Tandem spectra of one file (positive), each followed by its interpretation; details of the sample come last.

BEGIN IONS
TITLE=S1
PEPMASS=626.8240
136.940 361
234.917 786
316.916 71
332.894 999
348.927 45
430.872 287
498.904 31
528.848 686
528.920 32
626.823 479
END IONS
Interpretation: Reads as inorganic or metal-containing ion. Observed at 25 s.

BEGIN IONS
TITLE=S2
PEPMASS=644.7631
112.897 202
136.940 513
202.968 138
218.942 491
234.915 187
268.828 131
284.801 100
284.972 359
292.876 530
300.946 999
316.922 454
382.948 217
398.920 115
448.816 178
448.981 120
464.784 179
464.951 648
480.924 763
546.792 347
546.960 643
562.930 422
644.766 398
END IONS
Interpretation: Reads as inorganic or metal-containing ion. Observed at 26 s.

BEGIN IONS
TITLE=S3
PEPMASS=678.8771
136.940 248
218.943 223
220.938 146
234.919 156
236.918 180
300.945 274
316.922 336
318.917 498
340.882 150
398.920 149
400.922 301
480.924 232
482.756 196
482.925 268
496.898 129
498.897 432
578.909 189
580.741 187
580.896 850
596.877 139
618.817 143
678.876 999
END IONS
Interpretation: Reads as inorganic or metal-containing ion. Observed at 26 s.

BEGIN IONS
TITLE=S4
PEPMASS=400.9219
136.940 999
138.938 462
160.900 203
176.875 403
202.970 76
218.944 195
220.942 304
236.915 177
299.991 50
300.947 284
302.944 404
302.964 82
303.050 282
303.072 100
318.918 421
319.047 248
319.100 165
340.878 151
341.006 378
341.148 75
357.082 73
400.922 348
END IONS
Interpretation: Reads as inorganic or metal-containing ion. Observed at 28 s.

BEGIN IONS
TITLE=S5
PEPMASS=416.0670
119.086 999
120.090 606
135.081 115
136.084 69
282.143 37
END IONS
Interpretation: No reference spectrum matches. No formula scored well. Small ions: 119.086 C9H11+. Observed at 46 s.

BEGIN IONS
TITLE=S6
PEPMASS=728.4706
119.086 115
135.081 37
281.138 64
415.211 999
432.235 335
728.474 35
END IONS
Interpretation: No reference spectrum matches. Candidate ion formulas, none certain: C42H66NO9+ (96% of fragment height). Observed at 46 s.

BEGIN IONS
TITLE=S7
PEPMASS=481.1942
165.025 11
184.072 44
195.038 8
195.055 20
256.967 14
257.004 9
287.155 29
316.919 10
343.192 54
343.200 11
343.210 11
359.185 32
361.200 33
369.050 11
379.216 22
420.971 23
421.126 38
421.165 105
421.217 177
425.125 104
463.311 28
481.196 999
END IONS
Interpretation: Tentative composition C26H34KO6+. This ion alone may not settle the call. Observed at 59 s.

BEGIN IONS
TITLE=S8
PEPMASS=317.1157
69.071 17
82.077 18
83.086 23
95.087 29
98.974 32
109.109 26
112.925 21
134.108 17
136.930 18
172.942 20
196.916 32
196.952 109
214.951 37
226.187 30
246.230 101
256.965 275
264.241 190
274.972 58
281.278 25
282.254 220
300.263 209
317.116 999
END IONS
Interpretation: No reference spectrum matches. No formula scored well. Small ions: 95.087 C7H11+, 83.086 C6H11+, 69.071 C5H9+. Observed at 71 s.

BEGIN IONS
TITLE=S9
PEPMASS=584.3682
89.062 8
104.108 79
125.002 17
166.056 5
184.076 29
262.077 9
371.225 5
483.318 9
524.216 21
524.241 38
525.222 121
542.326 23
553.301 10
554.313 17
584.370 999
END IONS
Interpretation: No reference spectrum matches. No formula scored well. Neutral losses: C3H6 to 542.326. Small ions: 104.108 C5H14NO+. Observed at 77 s.

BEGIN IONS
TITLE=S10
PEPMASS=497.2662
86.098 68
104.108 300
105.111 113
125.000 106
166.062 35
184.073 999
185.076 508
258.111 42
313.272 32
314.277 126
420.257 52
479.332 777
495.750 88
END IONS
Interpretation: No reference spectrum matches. No formula scored well. Small ions: 104.108 C5H14NO+, 86.098 C5H12N+. Observed at 96 s.

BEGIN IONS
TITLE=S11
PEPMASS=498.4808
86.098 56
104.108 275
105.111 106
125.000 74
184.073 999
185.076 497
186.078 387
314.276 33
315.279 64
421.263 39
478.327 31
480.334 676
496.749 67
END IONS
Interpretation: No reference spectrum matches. No formula scored well. Small ions: 104.108 C5H14NO+, 86.098 C5H12N+. Observed at 96 s.

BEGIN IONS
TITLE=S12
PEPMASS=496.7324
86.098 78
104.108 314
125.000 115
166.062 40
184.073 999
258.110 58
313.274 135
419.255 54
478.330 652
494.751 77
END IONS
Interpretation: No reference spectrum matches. No formula scored well. Small ions: 104.108 C5H14NO+, 86.098 C5H12N+. Observed at 106 s.

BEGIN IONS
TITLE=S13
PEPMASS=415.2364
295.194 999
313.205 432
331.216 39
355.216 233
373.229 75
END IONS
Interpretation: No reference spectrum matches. Candidate ion formulas, none certain: C19H35N4O4S+ (100% of fragment height). Neutral losses: C2H4O2 to 355.216. Observed at 135 s.

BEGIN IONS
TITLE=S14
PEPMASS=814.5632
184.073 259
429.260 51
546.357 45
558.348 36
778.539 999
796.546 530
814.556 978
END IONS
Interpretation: Assigned ions: 796.546 C44H79NO9P+, 778.539 C44H77NO8P+, 184.073 C5H15NO4P+. Tentative composition C44H81NO10P+. Observed at 138 s.

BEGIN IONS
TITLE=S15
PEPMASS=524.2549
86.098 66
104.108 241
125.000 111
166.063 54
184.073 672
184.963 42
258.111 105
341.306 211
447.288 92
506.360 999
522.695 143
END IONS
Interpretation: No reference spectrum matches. No formula scored well. Small ions: 104.108 C5H14NO+, 86.098 C5H12N+. Observed at 143 s.

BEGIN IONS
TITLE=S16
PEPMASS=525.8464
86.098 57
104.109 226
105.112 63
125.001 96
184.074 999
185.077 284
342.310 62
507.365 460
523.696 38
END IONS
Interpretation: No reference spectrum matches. No formula scored well. Small ions: 104.109 C5H14NO+, 86.098 C5H12N+. Observed at 145 s.

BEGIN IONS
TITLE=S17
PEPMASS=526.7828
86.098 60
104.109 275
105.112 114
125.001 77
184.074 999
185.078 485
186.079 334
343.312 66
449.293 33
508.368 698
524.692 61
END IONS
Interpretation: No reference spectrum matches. No formula scored well. Small ions: 104.109 C5H14NO+, 86.098 C5H12N+. Observed at 145 s.

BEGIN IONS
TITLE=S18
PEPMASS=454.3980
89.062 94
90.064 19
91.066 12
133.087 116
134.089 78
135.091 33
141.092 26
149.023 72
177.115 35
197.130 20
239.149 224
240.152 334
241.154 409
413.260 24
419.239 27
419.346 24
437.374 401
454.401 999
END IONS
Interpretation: Tentative composition C24H54NO6+. What was isolated is the M+2 isotope of that ion. Observed at 155 s.

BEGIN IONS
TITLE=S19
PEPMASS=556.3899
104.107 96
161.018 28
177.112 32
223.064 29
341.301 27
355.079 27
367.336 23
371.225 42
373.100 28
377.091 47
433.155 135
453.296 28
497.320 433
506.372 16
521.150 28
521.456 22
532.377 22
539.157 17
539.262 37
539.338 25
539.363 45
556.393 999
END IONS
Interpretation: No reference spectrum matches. No formula scored well. Neutral losses: C3H9N to 497.320. Small ions: 104.107 C5H14NO+. Observed at 155 s.

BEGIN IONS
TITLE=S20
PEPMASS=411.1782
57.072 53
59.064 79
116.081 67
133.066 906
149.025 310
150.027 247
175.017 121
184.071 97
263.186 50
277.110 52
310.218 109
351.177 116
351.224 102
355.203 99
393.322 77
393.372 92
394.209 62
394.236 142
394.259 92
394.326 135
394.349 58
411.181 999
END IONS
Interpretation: Peaks explained: 277.110 C15H17O5+, 149.025 C8H5O3+, 133.066 C9H9O+. Tentative composition C24H27O6+. Observed at 168 s.

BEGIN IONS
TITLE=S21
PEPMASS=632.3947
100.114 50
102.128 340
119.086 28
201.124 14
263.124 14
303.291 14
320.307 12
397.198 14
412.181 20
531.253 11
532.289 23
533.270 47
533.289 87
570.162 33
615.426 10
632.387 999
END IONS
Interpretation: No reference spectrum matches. No formula scored well. Small ions: 102.128 C6H16N+, 100.114 C6H14N+. Observed at 171 s.

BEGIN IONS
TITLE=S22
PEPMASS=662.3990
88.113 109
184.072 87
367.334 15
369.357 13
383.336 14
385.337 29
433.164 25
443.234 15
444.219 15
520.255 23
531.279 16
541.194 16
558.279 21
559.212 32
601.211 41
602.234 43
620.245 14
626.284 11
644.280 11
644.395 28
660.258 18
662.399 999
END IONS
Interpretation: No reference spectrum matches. No formula scored well. Neutral losses: H2O to 644.395. Small ions: 88.113 C5H14N+. Observed at 176 s.

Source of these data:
Organism: Rattus norvegicus
Feeding state: Fast
Method: reversed phase LC-QTOF
Time: 52 weeks of diet
Material: plasma
Genotype: high capacity runner
Treatment: caloric restriction 40%
Study: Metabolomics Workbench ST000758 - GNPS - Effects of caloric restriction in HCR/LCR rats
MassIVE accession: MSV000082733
